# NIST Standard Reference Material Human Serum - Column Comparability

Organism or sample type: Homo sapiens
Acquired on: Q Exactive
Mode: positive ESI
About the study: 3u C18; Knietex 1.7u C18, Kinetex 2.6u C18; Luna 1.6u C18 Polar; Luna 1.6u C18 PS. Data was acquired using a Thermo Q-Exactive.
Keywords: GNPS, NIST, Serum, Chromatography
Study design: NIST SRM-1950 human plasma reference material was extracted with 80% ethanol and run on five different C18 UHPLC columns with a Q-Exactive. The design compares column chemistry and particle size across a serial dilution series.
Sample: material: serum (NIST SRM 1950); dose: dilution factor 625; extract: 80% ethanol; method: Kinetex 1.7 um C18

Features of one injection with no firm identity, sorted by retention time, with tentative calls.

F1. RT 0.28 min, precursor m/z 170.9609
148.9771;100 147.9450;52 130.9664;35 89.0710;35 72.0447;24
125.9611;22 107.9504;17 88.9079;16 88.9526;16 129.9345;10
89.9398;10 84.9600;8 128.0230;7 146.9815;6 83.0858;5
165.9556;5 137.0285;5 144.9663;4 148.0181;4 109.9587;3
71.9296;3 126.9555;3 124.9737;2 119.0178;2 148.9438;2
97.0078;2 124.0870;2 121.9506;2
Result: Reads as inorganic or metal-containing ion. Estimated probability 0.80.

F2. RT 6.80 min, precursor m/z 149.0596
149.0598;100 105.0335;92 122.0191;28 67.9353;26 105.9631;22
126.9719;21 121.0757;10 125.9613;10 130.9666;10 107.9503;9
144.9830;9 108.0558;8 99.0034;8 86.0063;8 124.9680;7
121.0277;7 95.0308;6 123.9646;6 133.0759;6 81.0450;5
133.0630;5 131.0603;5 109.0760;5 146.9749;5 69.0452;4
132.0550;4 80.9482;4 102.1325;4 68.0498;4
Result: C9H9O2+; most likely C9H8O2 as [M+H]+. No structure assigned.

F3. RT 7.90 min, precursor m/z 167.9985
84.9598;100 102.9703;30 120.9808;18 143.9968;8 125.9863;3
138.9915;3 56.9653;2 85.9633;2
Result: Reads as inorganic or metal-containing ion. Estimated probability 0.80.

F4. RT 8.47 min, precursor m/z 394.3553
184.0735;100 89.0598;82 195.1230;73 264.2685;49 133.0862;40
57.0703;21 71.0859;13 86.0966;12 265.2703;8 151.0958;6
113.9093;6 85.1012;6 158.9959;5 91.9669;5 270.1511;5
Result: No confident formula. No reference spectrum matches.

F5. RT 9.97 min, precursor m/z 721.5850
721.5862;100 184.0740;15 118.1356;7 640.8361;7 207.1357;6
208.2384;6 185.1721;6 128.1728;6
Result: Ion formula probably C39H82N2O7P+.

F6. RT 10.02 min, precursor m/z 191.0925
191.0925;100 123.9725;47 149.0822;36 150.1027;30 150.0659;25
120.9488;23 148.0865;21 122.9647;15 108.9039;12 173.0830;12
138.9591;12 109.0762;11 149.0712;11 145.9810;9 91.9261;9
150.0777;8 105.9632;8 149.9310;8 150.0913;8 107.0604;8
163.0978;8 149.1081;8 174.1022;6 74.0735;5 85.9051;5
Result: Ion formula probably C9H11N4O+. The call may need more than this one scan.

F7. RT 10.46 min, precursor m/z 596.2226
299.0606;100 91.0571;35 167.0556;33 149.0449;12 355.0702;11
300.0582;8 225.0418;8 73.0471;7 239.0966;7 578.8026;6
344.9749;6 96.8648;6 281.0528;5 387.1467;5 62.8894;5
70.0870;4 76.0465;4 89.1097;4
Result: Reads as siloxane background ion. Estimated probability 0.95.

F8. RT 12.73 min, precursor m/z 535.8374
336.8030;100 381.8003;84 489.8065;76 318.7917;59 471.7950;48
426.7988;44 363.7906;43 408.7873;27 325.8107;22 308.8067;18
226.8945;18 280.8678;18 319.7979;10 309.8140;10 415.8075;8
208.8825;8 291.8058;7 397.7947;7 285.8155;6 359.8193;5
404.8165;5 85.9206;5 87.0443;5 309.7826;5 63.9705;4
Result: Reads as inorganic or metal-containing ion. Estimated probability 0.80.

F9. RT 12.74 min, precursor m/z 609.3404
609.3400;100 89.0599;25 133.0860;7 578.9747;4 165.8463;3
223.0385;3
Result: Tentatively Cc1cc(CCC(=O)OCCOCCOCCOC(=O)CCc2cc(C)c(O)c(C(C)(C)C)c2)cc(C(C)(C)C)c1O (C34H50O8, [M+Na]+). Another ion of the same compound would help confirm this. Estimated probability 0.51.

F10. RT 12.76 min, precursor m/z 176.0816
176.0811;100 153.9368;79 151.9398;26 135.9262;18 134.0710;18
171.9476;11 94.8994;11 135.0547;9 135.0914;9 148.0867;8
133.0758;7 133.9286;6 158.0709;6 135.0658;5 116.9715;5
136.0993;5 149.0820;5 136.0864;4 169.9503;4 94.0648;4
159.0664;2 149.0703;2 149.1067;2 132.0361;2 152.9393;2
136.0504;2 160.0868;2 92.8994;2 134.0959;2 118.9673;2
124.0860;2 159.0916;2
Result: Ion formula probably C9H10N3O+.

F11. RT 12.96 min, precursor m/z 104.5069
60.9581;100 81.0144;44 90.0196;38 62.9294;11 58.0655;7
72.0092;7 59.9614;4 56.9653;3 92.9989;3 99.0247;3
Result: No confident formula. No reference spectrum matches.
